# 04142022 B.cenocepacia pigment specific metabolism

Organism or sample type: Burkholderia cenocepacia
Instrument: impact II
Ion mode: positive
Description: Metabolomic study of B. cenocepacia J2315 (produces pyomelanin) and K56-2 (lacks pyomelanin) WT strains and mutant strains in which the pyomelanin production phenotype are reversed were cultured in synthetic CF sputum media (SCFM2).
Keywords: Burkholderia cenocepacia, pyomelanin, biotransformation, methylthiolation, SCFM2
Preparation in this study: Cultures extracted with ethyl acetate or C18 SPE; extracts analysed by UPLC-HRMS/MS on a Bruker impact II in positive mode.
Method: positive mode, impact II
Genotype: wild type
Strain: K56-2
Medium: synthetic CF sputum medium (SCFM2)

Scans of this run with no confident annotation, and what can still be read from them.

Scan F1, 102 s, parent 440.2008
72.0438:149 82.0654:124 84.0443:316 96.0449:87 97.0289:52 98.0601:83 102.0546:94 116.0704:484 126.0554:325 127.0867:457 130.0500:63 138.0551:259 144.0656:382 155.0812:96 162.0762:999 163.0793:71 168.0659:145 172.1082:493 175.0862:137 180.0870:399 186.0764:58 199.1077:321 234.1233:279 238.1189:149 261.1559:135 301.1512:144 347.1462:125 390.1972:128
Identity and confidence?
Small ions: 172.1082 C7H14N3O2+, 168.0659 C8H10NO3+, 162.0762 C6H12NO4+, 155.0812 C7H11N2O2+, 144.0656 C6H10NO3+, 138.0551 C7H8NO2+, 130.0500 C5H8NO3+, 127.0867 C6H11N2O+, 126.0554 C6H8NO2+, 116.0704 C5H10NO2+, 102.0546 C4H8NO2+, 98.0601 C5H8NO+, 97.0289 C5H5O2+, 96.0449 C5H6NO+, 84.0443 C4H6NO+, 82.0654 C5H8N+. Commonly read as 84.0443 (glutamate or glutamine fragment), though other structures fit.

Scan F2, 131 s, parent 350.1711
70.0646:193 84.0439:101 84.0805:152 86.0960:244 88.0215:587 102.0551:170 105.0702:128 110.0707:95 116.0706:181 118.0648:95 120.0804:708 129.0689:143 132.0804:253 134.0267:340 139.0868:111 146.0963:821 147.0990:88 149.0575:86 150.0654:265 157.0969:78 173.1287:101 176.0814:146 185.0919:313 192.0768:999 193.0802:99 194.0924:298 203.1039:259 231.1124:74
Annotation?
Best ion formula, uncertain: C17H24N3O5+.
Candidates for C17H23N3O5 [M+H]+, with the chance of each: 0.20 Phe-Ser-Pro, NC(Cc1ccccc1)C(=O)NC(CO)C(=O)N1CCCC1C(=O)O | 0.08 Ser-Phe-Pro, NC(CO)C(=O)NC(Cc1ccccc1)C(=O)N1CCCC1C(=O)O | 0.06 Pro-Ser-Phe, O=C(O)C(Cc1ccccc1)NC(=O)C(CO)NC(=O)C1CCCN1 | 0.66 something else
Fragment ions: 231.1124: C13H15N2O2+ (loss of C4H9NO3) | 194.0924: C9H12N3O2+ (loss of C8H12O3) | 192.0768: C9H10N3O2+ (loss of C8H14O3) | 185.0919: C8H13N2O3+ (loss of C9H11NO2) | 176.0814: C9H10N3O+ (loss of C8H14O4) | 173.1287: C8H17N2O2+ (loss of C9H7NO3) | 157.0969: C7H13N2O2+ (loss of C10H11NO3) | 150.0654: C7H8N3O+ | 146.0963: C10H12N+ | 139.0868: C7H11N2O+ | 132.0804: C9H10N+ | 120.0804: C8H10N+ | 118.0648: C8H8N+ | 116.0706: C5H10NO2+ | 110.0707: C5H8N3+ | 105.0702: C8H9+ | 102.0551: C4H8NO2+ | 86.0960: C5H12N+ | 84.0805: C5H10N+ | 84.0439: C4H6NO+ | 70.0646: C4H8N+

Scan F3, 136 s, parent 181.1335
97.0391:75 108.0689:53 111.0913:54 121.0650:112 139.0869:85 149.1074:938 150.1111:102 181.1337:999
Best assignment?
Likely formula C10H16N2O ([M+H]+, ion C10H17N2O+).
Fragment ions: 181.1337: C10H17N2O+ (precursor) | 149.1074: C9H13N2+ (loss of CH4O) | 139.0869: C7H11N2O+ (loss of C3H6) | 121.0650: C8H9O+ (loss of C2H8N2) | 111.0913: C6H11N2+ (loss of C4H6O) | 97.0391: C4H5N2O+ (loss of C6H12)

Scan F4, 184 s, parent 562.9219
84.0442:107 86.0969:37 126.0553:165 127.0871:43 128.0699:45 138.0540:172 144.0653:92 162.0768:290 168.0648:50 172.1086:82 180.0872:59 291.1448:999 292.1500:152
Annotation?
Small ions: 172.1086 C7H14N3O2+, 144.0653 C6H10NO3+, 126.0553 C6H8NO2+, 84.0442 C4H6NO+.

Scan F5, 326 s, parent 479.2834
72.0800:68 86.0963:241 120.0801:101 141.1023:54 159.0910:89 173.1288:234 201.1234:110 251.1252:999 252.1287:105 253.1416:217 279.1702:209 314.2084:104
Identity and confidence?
Small ions: 173.1288 C8H17N2O2+, 141.1023 C7H13N2O+, 86.0963 C5H12N+. Commonly read as 86.0963 (leucine or isoleucine immonium), though other structures fit.

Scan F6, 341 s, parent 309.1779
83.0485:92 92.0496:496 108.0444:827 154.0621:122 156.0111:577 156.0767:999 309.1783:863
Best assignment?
Small ions: 108.0444 C6H6NO+, 92.0496 C6H6N+.

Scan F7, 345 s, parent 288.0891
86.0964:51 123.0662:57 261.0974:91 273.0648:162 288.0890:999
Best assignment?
Likely formula C11H15N5OS ([M+Na]+, ion C11H15N5NaOS+). Likely class: Imidazopyrimidines. This ion alone may not settle the call.
Fragment ions: 288.0890: C11H15N5NaOS+ (precursor) | 273.0648: C10H12N5NaOS+• | 123.0662: C5H7N4+ (loss of C6H8NNaOS) | 86.0964: C5H12N+

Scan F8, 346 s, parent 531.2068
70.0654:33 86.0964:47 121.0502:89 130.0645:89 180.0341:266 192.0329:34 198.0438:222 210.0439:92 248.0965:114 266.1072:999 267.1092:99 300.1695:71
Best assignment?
Likely formula C11H15N5OS ([2M+H]+, ion C22H31N10O2S2+). This ion alone may not settle the call.
Fragment ions: 266.1072: C11H16N5OS+ | 248.0965: C11H14N5S+ | 210.0439: C7H8N5OS+ | 198.0438: C6H8N5OS+ | 180.0341: C6H6N5S+ | 130.0645: C9H8N+ | 121.0502: C5H5N4+ | 86.0964: C5H12N+

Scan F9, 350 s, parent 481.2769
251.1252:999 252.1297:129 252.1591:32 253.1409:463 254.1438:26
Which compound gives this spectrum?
Unassigned.

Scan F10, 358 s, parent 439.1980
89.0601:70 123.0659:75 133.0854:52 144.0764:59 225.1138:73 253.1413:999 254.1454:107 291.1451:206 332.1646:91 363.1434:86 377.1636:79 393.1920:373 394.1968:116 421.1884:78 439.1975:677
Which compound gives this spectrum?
Best ion formula, uncertain: C23H27N4O5+.
Fragment ions: 439.1975: C23H27N4O5+ (precursor) | 421.1884: C23H25N4O4+ (loss of H2O) | 393.1920: C22H25N4O3+ (loss of CH2O2) | 332.1646: C22H22NO2+ (loss of CH5N3O3) | 291.1451: C14H19N4O3+ (loss of C9H8O2) | 253.1413: C12H19N3O3+• | 225.1138: C13H13N4+ | 144.0764: C5H10N3O2+

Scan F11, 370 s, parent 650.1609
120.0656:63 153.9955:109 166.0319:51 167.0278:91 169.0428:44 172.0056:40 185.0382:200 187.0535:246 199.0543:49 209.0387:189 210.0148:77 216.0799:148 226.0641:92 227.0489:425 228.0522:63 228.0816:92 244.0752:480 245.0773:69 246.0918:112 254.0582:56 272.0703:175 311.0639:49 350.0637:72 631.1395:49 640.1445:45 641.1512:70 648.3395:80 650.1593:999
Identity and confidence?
Small ions: 120.0656 C4H10NO3+.

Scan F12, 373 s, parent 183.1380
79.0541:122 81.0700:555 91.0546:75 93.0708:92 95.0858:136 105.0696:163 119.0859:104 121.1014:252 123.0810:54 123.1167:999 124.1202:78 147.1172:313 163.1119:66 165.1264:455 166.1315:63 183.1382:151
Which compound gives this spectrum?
Likely formula C11H18O2 ([M+H]+, ion C11H19O2+).
Candidates for C11H18O2 [M+H]+, with the chance of each: 0.09 CC1(C)CCCC2(C)OC(=O)CC12 | 0.07 6-(3-hexenyl)tetrahydro-2H-pyran-2-one, CCC=CCCC1CCCC(=O)O1 | 0.84 something else
Fragment ions: 183.1382: C11H19O2+ (precursor) | 147.1172: C11H15+ (loss of 2 H2O) | 123.1167: C9H15+ (loss of C2H4O2) | 123.0810: C8H11O+ (loss of C3H8O) | 121.1014: C9H13+ (loss of C2H6O2) | 119.0859: C9H11+ (loss of C2H8O2) | 105.0696: C8H9+ (loss of C3H10O2) | 95.0858: C7H11+ (loss of C4H8O2) | 93.0708: C7H9+ (loss of C4H10O2) | 91.0546: C7H7+ (loss of C4H12O2) | 81.0700: C6H9+ (loss of C5H10O2) | 79.0541: C6H7+ (loss of C5H12O2)

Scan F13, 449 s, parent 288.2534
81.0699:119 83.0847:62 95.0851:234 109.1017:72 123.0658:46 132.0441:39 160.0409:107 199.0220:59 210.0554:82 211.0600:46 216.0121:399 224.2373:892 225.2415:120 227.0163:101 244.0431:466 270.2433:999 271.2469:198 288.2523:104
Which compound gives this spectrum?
Best ion formula, uncertain: C16H34NO3+. This spectrum alone may not be enough to confirm it.
Candidates for C16H33NO3 [M+H]+, with the chance of each: 0.43 Lauryl diethanolamide, CCCCCCCCCCCC(=O)N(CCO)CCO | 0.57 something else
Fragment ions: 288.2523: C16H34NO3+ (precursor) | 270.2433: C16H32NO2+ (loss of H2O) | 224.2373: C15H30N+ (loss of CH2O2 + H2O) | 109.1017: C8H13+ (loss of C8H21NO3) | 95.0851: C7H11+ (loss of C9H23NO3) | 83.0847: C6H11+ | 81.0699: C6H9+

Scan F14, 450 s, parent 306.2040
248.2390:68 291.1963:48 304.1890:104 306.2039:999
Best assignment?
Likely formula C16H29NO3 ([M+Na]+, ion C16H29NNaO3+).

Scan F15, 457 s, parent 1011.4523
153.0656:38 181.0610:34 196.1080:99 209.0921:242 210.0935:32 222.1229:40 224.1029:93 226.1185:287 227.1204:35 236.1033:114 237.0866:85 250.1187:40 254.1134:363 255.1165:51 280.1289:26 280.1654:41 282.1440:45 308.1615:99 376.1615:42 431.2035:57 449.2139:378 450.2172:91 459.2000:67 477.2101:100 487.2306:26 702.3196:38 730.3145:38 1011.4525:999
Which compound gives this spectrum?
Small ions: 153.0656 C7H9N2O2+.

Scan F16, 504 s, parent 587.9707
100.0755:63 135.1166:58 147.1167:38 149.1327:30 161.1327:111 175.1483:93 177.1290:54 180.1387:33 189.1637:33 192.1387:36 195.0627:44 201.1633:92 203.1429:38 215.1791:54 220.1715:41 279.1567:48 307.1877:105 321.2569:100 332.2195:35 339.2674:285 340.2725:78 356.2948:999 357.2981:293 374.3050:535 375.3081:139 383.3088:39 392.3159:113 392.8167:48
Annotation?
Small ions: 161.1327 C12H17+, 135.1166 C10H15+, 100.0755 C5H10NO+.

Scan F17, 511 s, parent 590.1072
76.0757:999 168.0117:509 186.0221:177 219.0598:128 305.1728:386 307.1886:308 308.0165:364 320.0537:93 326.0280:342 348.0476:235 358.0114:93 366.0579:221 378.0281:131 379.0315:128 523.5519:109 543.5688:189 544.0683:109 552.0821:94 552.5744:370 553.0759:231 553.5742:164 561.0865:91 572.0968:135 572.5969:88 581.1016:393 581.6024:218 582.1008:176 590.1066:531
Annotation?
Mass differences fit H2O to 572.0968. Small ions: 76.0757 C3H10NO+.

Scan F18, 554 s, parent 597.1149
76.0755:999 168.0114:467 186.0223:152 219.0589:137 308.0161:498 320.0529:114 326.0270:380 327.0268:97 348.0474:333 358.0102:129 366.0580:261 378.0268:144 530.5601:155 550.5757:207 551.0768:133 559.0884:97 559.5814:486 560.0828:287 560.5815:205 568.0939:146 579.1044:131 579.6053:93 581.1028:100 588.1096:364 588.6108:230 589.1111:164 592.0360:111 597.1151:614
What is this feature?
Mass differences fit H2O to 579.1044. Small ions: 76.0755 C3H10NO+.

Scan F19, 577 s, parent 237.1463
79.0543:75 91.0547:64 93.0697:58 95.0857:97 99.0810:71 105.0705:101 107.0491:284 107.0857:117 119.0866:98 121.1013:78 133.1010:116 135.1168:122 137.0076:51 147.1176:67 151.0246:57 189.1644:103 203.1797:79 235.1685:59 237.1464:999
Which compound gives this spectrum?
Small ions: 95.0857 C7H11+.
